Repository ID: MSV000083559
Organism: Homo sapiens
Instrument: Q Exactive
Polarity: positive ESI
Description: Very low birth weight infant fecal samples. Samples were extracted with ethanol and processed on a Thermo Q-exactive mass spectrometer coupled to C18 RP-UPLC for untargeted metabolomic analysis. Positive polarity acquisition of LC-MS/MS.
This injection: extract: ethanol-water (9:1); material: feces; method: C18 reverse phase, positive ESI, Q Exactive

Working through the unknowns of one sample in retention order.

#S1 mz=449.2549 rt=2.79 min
{55.055, 7%} (C4H7+), {59.050, 8%} (C3H7O+), {67.055, 9%} (C5H7+), {71.049, 8%} (C4H7O+),
{81.070, 9%} (C6H9+), {83.049, 8%} (C5H7O+), {83.086, 9%} (C6H11+), {85.065, 10%} (C5H9O+),
{93.070, 8%} (C7H9+), {95.049, 12%} (C6H7O+), {95.086, 20%} (C7H11+), {97.065, 10%} (C6H9O+),
{97.101, 11%} (C7H13+), {99.044, 19%} (C5H7O2+), {107.086, 15%} (C8H11+), {109.065, 11%} (C7H9O+),
{109.101, 10%} (C8H13+), {111.081, 11%} (C7H11O+), {123.080, 13%} (C8H11O+), {125.096, 24%} (C8H13O+),
{133.101, 6%} (C10H13+), {135.080, 8%} (C9H11O+), {141.091, 9%} (C8H13O2+), {149.096, 8%} (C10H13O+),
{153.091, 10%} (C9H13O2+), {159.102, 8%} (C8H15O3+), {165.091, 6%} (C10H13O2+), {171.101, 7%} (C9H15O3+),
{189.112, 15%} (C9H17O4+), {213.112, 11%} (C11H17O4+), {227.128, 23%} (C12H19O4+), {245.138, 22%},
{333.167, 8%}, {413.216, 7%}, {431.235, 10%}, {449.258, 100%} (C20H42NaO7S+ (precursor))
Call: Ion formula probably C20H42NaO7S+. This spectrum alone may not be enough to confirm it. Confidence 0.67.
Ranked candidates for C20H42O7S [M+Na]+: 0.44 2-[2-(2-tetradecoxyethoxy)ethoxy]ethyl hydrogen sulfate, CCCCCCCCCCCCCCOCCOCCOCCOS(=O)(=O)O; 0.56 other

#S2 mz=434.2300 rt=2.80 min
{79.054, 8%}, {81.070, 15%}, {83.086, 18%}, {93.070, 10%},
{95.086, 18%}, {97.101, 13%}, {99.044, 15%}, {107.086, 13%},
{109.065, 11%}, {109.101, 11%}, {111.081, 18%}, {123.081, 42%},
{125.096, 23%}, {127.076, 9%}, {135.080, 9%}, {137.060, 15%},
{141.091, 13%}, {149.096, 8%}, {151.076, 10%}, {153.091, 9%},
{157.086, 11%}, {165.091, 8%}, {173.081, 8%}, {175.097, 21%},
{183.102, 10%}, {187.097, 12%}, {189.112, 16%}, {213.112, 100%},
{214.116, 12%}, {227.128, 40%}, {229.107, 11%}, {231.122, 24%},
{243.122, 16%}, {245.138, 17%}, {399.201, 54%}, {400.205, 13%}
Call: Low-mass fragments fit 109.101 C8H13+, 107.086 C8H11+, 97.101 C7H13+, 95.086 C7H11+, 93.070 C7H9+, 83.086 C6H11+, 81.070 C6H9+, 79.054 C6H7+. No formula scored well. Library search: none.

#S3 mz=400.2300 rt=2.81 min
{59.050, 7%} (C3H7O+), {71.050, 14%} (C4H7O+), {81.070, 13%} (C6H9+), {83.049, 7%} (C5H7O+),
{89.060, 8%} (C4H9O2+), {93.070, 10%} (C7H9+), {95.049, 9%} (C6H7O+), {95.086, 13%} (C7H11+),
{97.065, 9%} (C6H9O+), {99.044, 45%} (C5H7O2+), {101.060, 10%} (C5H9O2+), {107.086, 10%} (C8H11+),
{109.065, 13%} (C7H9O+), {109.101, 7%} (C8H13+), {111.081, 11%} (C7H11O+), {119.086, 7%} (C9H11+),
{123.081, 18%} (C8H11O+), {125.060, 10%} (C7H9O2+), {125.096, 15%} (C8H13O+), {133.101, 7%} (C10H13+),
{137.096, 10%} (C9H13O+), {149.096, 8%} (C10H13O+), {153.091, 9%} (C9H13O2+), {165.091, 17%} (C10H13O2+),
{167.107, 8%} (C10H15O2+), {183.102, 23%} (C10H15O3+), {209.117, 14%} (C12H17O3+), {241.123, 7%},
{259.133, 100%}, {260.136, 17%}, {267.159, 11%} (C15H23O4+), {277.144, 15%},
{283.153, 11%} (C15H23O5+), {303.159, 9%} (C18H23O4+), {347.185, 16%} (C20H27O5+), {365.196, 15%} (C20H29O6+)
Call: Ion formula probably C20H34NO7+. A better scan would help confirm this. Confidence 0.72.

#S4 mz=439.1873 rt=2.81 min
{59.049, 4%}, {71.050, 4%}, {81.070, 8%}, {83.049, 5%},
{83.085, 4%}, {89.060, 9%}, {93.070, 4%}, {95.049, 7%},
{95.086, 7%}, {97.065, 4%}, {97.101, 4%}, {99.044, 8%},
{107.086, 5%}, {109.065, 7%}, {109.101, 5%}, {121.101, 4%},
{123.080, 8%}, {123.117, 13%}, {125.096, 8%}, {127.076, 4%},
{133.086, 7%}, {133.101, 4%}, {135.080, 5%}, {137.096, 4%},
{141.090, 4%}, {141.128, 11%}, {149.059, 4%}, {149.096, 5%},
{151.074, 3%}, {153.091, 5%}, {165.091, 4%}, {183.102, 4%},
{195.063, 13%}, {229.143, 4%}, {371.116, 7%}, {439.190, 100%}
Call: Low-mass fragments fit 123.117 C9H15+, 121.101 C9H13+, 109.101 C8H13+, 107.086 C8H11+, 97.101 C7H13+, 95.086 C7H11+, 93.070 C7H9+, 89.060 C4H9O2+, 83.085 C6H11+, 81.070 C6H9+, 59.049 C3H7O+. No formula scored well. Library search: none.

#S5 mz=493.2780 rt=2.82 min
{59.050, 35%} (C3H7O+), {60.045, 18%}, {71.050, 17%} (C4H7O+), {81.070, 34%} (C6H9+),
{83.050, 18%} (C5H7O+), {89.060, 23%}, {91.054, 17%} (C7H7+), {93.070, 26%} (C7H9+),
{95.049, 20%} (C6H7O+), {95.086, 22%} (C7H11+), {97.101, 43%} (C7H13+), {99.044, 28%} (C5H7O2+),
{107.086, 32%} (C8H11+), {109.065, 28%} (C7H9O+), {109.101, 22%} (C8H13+), {111.081, 19%} (C7H11O+),
{117.070, 81%} (C9H9+), {121.101, 25%} (C9H13+), {123.080, 32%} (C8H11O+), {125.096, 71%} (C8H13O+),
{131.086, 67%} (C10H11+), {133.101, 27%} (C10H13+), {135.080, 20%} (C9H11O+), {143.107, 17%} (C8H15O2+),
{149.096, 47%} (C10H13O+), {153.091, 20%} (C9H13O2+), {159.081, 26%} (C11H11O+), {167.107, 30%} (C10H15O2+),
{177.091, 76%} (C11H13O2+), {189.112, 38%} (C9H17O4+), {227.128, 99%} (C12H19O4+), {245.138, 37%} (C12H21O5+),
{251.127, 26%} (C14H19O4+), {269.138, 26%} (C14H21O5+), {457.240, 17%}, {493.279, 100%} (C27H41O8+ (precursor))
Call: Ion formula probably C27H41O8+. A better scan would help confirm this. Confidence 0.63.

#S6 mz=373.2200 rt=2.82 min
{55.055, 39%} (C4H7+), {59.050, 7%} (C3H7O+), {67.055, 13%} (C5H7+), {69.070, 20%} (C5H9+),
{71.049, 7%} (C4H7O+), {79.054, 14%} (C6H7+), {81.070, 12%} (C6H9+), {83.049, 10%} (C5H7O+),
{83.086, 100%} (C6H11+), {93.070, 20%} (C7H9+), {95.086, 9%} (C7H11+), {97.101, 51%} (C7H13+),
{99.044, 16%} (C5H7O2+), {107.086, 26%} (C8H11+), {109.065, 8%} (C7H9O+), {111.081, 45%} (C7H11O+),
{123.081, 9%} (C8H11O+), {125.096, 68%} (C8H13O+), {127.075, 7%} (C7H11O2+), {127.112, 9%} (C8H15O+),
{129.091, 19%} (C7H13O2+), {135.080, 7%} (C9H11O+), {139.075, 9%} (C8H11O2+), {143.107, 13%} (C8H15O2+),
{153.091, 11%} (C9H13O2+), {155.107, 9%} (C9H15O2+), {157.086, 15%} (C8H13O3+), {169.123, 10%} (C10H17O2+),
{171.102, 8%} (C9H15O3+), {175.097, 34%} (C8H15O4+), {189.113, 25%} (C9H17O4+), {211.170, 9%} (C13H23O2+),
{245.138, 24%} (C12H21O5+), {293.210, 14%} (C18H29O3+), {311.221, 16%} (C18H31O4+), {373.224, 30%} (C19H33O7+ (precursor))
Call: Likely formula C19H32O7 ([M+H]+, ion C19H33O7+). Confidence 0.71.

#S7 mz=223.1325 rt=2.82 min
{55.055, 22%} (C4H7+), {58.066, 17%}, {69.034, 26%} (C4H5O+), {73.029, 77%} (C3H5O2+),
{81.070, 28%} (C6H9+), {89.060, 39%}, {93.070, 38%} (C7H9+), {95.049, 26%} (C6H7O+),
{95.086, 26%} (C7H11+), {99.044, 31%} (C5H7O2+), {105.033, 42%} (C7H5O+), {107.086, 21%} (C8H11+),
{109.065, 23%} (C7H9O+), {109.101, 20%} (C8H13+), {113.964, 32%}, {119.049, 19%} (C8H7O+),
{121.065, 19%} (C8H9O+), {121.101, 21%} (C9H13+), {123.080, 47%} (C8H11O+), {137.096, 31%} (C9H13O+),
{141.959, 29%}, {145.101, 25%} (C11H13+), {147.080, 48%} (C10H11O+), {149.060, 32%} (C9H9O2+),
{155.975, 18%}, {159.969, 31%}, {163.112, 30%} (C11H15O+), {165.055, 28%} (C9H9O3+),
{165.091, 26%} (C10H13O2+), {176.107, 100%}, {177.111, 19%}, {178.122, 18%},
{194.118, 39%}, {200.972, 19%}, {205.123, 47%} (C13H17O2+), {223.133, 47%} (C13H19O3+ (precursor))
Call: Likely formula C13H18O3 ([M+H]+, ion C13H19O3+). Confidence 0.80.

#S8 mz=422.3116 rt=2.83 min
{67.055, 29%} (C5H7+), {69.070, 11%} (C5H9+), {79.054, 9%} (C6H7+), {81.070, 31%} (C6H9+),
{83.086, 14%} (C6H11+), {93.070, 23%} (C7H9+), {95.086, 16%} (C7H11+), {97.101, 10%} (C7H13+),
{99.080, 12%} (C6H11O+), {107.086, 16%} (C8H11+), {109.101, 34%} (C8H13+), {111.080, 11%} (C7H11O+),
{121.101, 11%} (C9H13+), {123.042, 13%}, {125.096, 17%} (C8H13O+), {133.101, 11%} (C10H13+),
{135.117, 11%} (C10H15+), {143.070, 9%} (C7H11O3+), {149.133, 26%} (C11H17+), {155.107, 15%} (C9H15O2+),
{159.117, 22%} (C12H15+), {173.117, 33%} (C9H17O3+), {177.127, 24%} (C12H17O+), {179.143, 12%} (C12H19O+),
{189.112, 12%} (C9H17O4+), {195.138, 13%} (C12H19O2+), {227.128, 28%} (C12H19O4+), {229.144, 100%} (C12H21O4+),
{230.147, 14%}, {245.138, 10%}, {269.174, 89%}, {270.178, 15%},
{277.216, 22%} (C18H29O2+), {351.253, 22%} (C21H35O4+), {369.264, 10%} (C21H37O5+), {387.201, 12%}
Call: Probably MG 18:1;O3, C21H40O7, as [M+NH4]+. Confidence 0.73.

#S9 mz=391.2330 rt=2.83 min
{55.055, 29%} (C4H7+), {57.070, 13%} (C4H9+), {67.055, 13%} (C5H7+), {69.070, 16%} (C5H9+),
{71.086, 15%} (C5H11+), {79.054, 11%} (C6H7+), {81.070, 12%} (C6H9+), {83.086, 82%} (C6H11+),
{93.070, 13%} (C7H9+), {97.101, 47%} (C7H13+), {99.044, 10%} (C5H7O2+), {107.086, 19%} (C8H11+),
{111.081, 45%} (C7H11O+), {125.096, 66%} (C8H13O+), {129.091, 26%} (C7H13O2+), {135.081, 13%} (C9H11O+),
{139.075, 10%} (C8H11O2+), {143.107, 10%} (C8H15O2+), {149.023, 100%} (C8H5O3+), {150.027, 9%},
{157.086, 19%} (C8H13O3+), {167.034, 11%} (C8H7O4+), {171.102, 12%} (C9H15O3+), {175.097, 49%} (C8H15O4+),
{183.102, 11%} (C10H15O3+), {189.112, 38%} (C9H17O4+), {203.128, 21%} (C10H19O4+), {213.112, 24%} (C11H17O4+),
{217.143, 23%} (C11H21O4+), {227.128, 30%} (C12H19O4+), {231.123, 26%} (C11H19O5+), {245.138, 58%} (C12H21O5+),
{246.141, 9%}, {355.213, 24%} (C19H31O6+), {373.223, 74%} (C19H33O7+), {374.226, 19%}
Call: Ion formula probably C19H35O8+.

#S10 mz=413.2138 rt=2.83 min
{71.049, 4%} (C4H7O+), {81.070, 4%} (C6H9+), {85.065, 3%} (C5H9O+), {93.070, 5%} (C7H9+),
{95.049, 4%} (C6H7O+), {95.086, 7%} (C7H11+), {97.065, 4%} (C6H9O+), {99.044, 11%} (C5H7O2+),
{107.086, 7%} (C8H11+), {109.065, 6%} (C7H9O+), {111.080, 4%} (C7H11O+), {119.086, 3%} (C9H11+),
{121.101, 4%} (C9H13+), {123.081, 6%} (C8H11O+), {125.060, 3%} (C7H9O2+), {125.096, 8%} (C8H13O+),
{127.075, 6%} (C7H11O2+), {127.112, 3%} (C8H15O+), {133.101, 3%} (C10H13+), {135.080, 4%} (C9H11O+),
{141.091, 6%} (C8H13O2+), {143.107, 5%} (C8H15O2+), {149.060, 6%} (C9H9O2+), {149.096, 6%} (C10H13O+),
{153.091, 4%} (C9H13O2+), {165.091, 4%} (C10H13O2+), {167.107, 5%} (C10H15O2+), {183.102, 7%} (C10H15O3+),
{209.117, 7%} (C12H17O3+), {267.157, 4%} (C13H24NaO4+), {293.174, 6%}, {333.205, 3%} (C18H30NaO4+),
{351.217, 10%} (C18H32NaO5+), {361.238, 3%}, {379.253, 3%}, {413.215, 100%} (C19H34NaO8+ (precursor))
Call: Likely formula C19H34O8 ([M+Na]+, ion C19H34NaO8+). A better scan would help confirm this. Confidence 0.76.

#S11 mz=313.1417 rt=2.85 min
{59.050, 22%} (C3H7O+), {69.034, 14%} (C4H5O+), {71.049, 9%} (C4H7O+), {81.070, 15%} (C6H9+),
{93.070, 14%} (C7H9+), {95.086, 18%} (C7H11+), {97.028, 15%} (C5H5O2+), {97.101, 11%} (C7H13+),
{99.044, 22%} (C5H7O2+), {107.049, 14%} (C7H7O+), {107.085, 19%} (C8H11+), {109.065, 9%} (C7H9O+),
{109.101, 9%} (C8H13+), {119.086, 11%} (C9H11+), {121.101, 9%} (C9H13+), {123.080, 16%} (C8H11O+),
{125.060, 18%} (C7H9O2+), {125.096, 38%} (C8H13O+), {131.049, 82%} (C9H7O+), {132.057, 43%} (C9H8O+•),
{147.081, 14%} (C10H11O+), {165.091, 13%} (C10H13O2+), {199.075, 27%} (C13H11O2+), {209.117, 37%} (C12H17O3+),
{211.075, 100%} (C14H11O2+), {212.079, 33%}, {237.091, 57%}, {238.095, 11%},
{241.086, 15%}, {253.086, 39%}, {253.122, 89%} (C17H17O2+), {254.125, 18%},
{255.102, 10%}, {277.180, 10%}, {295.131, 28%} (C17H20NaO3+), {295.190, 9%}
Call: Ion formula probably C17H22NaO4+. A better scan would help confirm this. Confidence 0.69.

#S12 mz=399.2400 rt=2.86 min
{59.050, 16%} (C3H7O+), {71.049, 18%} (C4H7O+), {73.029, 8%} (C3H5O2+), {81.070, 10%} (C6H9+),
{85.065, 7%} (C5H9O+), {89.060, 18%} (C4H9O2+), {93.070, 10%} (C7H9+), {95.049, 10%} (C6H7O+),
{95.086, 12%} (C7H11+), {97.065, 9%} (C6H9O+), {99.044, 65%} (C5H7O2+), {101.060, 7%} (C5H9O2+),
{105.034, 7%} (C7H5O+), {107.086, 10%} (C8H11+), {109.065, 12%} (C7H9O+), {111.080, 7%} (C7H11O+),
{119.086, 7%} (C9H11+), {121.101, 8%} (C9H13+), {123.080, 16%} (C8H11O+), {125.060, 10%} (C7H9O2+),
{125.096, 12%} (C8H13O+), {127.075, 8%} (C7H11O2+), {133.101, 7%} (C10H13+), {135.080, 9%} (C9H11O+),
{137.096, 10%} (C9H13O+), {149.060, 48%} (C9H9O2+), {149.096, 7%} (C10H13O+), {153.091, 8%} (C9H13O2+),
{165.091, 21%} (C10H13O2+), {167.107, 8%} (C10H15O2+), {183.102, 26%} (C10H15O3+), {209.117, 9%} (C12H17O3+),
{267.159, 9%} (C15H23O4+), {347.186, 21%} (C20H27O5+), {365.196, 22%} (C20H29O6+), {399.236, 100%} (C21H35O7+ (precursor))
Call: Ion formula probably C21H35O7+. Confidence 0.57.
Ranked candidates for C21H34O7 [M+H]+: 0.46 CCCCOCCOCCOCCOCCOCCOC(=O)c1ccccc1; 0.54 other

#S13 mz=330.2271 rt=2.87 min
{67.055, 11%} (C5H7+), {71.049, 8%} (C4H7O+), {81.070, 11%} (C6H9+), {93.070, 9%} (C7H9+),
{95.086, 17%} (C7H11+), {97.065, 7%} (C6H9O+), {99.044, 6%} (C5H7O2+), {107.086, 11%} (C8H11+),
{109.101, 28%} (C8H13+), {121.101, 11%} (C9H13+), {123.081, 7%} (C8H11O+), {125.060, 12%} (C7H9O2+),
{125.096, 9%} (C8H13O+), {127.112, 13%} (C8H15O+), {131.086, 8%} (C10H11+), {133.101, 6%} (C10H13+),
{149.096, 9%} (C10H13O+), {152.107, 6%} (C9H14NO+), {153.091, 8%} (C9H13O2+), {155.107, 9%} (C9H15O2+),
{158.154, 7%} (C9H20NO+), {163.112, 9%} (C11H15O+), {170.118, 43%} (C9H16NO2+), {172.170, 30%} (C10H22NO+),
{181.122, 8%} (C11H17O2+), {188.128, 45%} (C9H18NO3+), {191.107, 9%}, {197.117, 8%} (C11H17O3+),
{209.117, 100%}, {210.121, 12%}, {277.180, 15%} (C17H25O3+), {295.190, 50%} (C17H27O4+),
{295.226, 7%}, {296.193, 11%}, {311.128, 6%}, {312.253, 11%}
Call: Ion formula C17H32NO5+; adduct and structure open. Confidence 0.97.

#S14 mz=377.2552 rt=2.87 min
{55.055, 30%} (C4H7+), {59.050, 12%} (C3H7O+), {67.055, 12%} (C5H7+), {69.070, 12%} (C5H9+),
{71.050, 10%} (C4H7O+), {79.054, 19%} (C6H7+), {81.070, 22%} (C6H9+), {83.049, 10%} (C5H7O+),
{83.086, 24%} (C6H11+), {85.065, 12%} (C5H9O+), {93.070, 14%} (C7H9+), {95.086, 19%} (C7H11+),
{97.101, 65%} (C7H13+), {99.044, 15%} (C5H7O2+), {107.086, 37%} (C8H11+), {109.065, 15%} (C7H9O+),
{109.101, 11%} (C8H13+), {111.080, 10%} (C7H11O+), {119.086, 9%} (C9H11+), {121.101, 13%} (C9H13+),
{123.081, 14%} (C8H11O+), {125.096, 100%} (C8H13O+), {126.099, 11%}, {127.112, 9%} (C8H15O+),
{133.101, 10%} (C10H13+), {137.096, 10%} (C9H13O+), {141.091, 9%} (C8H13O2+), {143.107, 27%} (C8H15O2+),
{147.117, 10%} (C11H15+), {149.096, 11%} (C10H13O+), {153.091, 19%} (C9H13O2+), {155.107, 15%} (C9H15O2+),
{199.132, 12%} (C11H19O3+), {217.144, 74%} (C11H21O4+), {359.244, 61%} (C19H35O6+), {360.248, 15%}
Call: Ion formula probably C19H37O7+.

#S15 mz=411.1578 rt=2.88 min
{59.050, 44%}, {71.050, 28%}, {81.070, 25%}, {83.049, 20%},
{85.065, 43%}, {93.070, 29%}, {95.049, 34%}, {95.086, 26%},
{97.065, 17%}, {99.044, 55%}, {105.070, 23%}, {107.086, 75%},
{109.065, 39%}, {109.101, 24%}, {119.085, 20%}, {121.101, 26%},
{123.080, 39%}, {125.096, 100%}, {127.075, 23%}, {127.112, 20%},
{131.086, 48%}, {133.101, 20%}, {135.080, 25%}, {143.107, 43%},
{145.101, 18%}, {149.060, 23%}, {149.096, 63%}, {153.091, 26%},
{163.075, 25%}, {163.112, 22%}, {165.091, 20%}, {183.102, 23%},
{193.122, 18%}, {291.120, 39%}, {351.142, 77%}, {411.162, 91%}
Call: Low-mass fragments fit 145.101 C11H13+, 133.101 C10H13+, 131.086 C10H11+, 121.101 C9H13+, 119.085 C9H11+, 109.101 C8H13+, 107.086 C8H11+, 105.070 C8H9+, 95.086 C7H11+, 93.070 C7H9+, 81.070 C6H9+, 59.050 C3H7O+. Formula candidates: C20H28O7P+ 0.43. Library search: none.

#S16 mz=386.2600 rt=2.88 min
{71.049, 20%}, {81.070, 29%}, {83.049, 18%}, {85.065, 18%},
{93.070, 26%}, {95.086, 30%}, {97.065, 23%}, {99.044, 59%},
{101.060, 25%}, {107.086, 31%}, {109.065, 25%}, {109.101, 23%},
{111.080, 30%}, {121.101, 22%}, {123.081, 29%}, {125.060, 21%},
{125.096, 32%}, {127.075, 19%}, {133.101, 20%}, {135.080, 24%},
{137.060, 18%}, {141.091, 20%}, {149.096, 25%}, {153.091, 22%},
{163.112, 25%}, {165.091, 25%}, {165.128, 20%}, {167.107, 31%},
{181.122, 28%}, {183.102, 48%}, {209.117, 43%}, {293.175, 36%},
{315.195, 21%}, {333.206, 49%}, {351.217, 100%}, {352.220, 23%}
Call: Low-mass fragments fit 133.101 C10H13+, 121.101 C9H13+, 109.101 C8H13+, 107.086 C8H11+, 95.086 C7H11+, 93.070 C7H9+, 81.070 C6H9+. No formula scored well. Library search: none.
